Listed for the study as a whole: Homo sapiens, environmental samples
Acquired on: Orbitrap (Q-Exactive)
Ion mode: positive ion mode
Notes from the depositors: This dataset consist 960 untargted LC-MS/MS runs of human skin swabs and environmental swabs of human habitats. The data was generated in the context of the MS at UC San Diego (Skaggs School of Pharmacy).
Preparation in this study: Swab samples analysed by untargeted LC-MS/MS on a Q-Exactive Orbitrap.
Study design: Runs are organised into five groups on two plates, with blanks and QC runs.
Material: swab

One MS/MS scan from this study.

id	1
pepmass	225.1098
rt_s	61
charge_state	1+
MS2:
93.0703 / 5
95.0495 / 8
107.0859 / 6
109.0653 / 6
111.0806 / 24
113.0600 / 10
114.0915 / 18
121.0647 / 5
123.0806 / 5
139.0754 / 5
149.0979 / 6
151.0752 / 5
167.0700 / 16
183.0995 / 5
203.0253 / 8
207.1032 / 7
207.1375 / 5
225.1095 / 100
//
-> Tentative composition C10H18NaO4+. This scan alone may not settle the call.
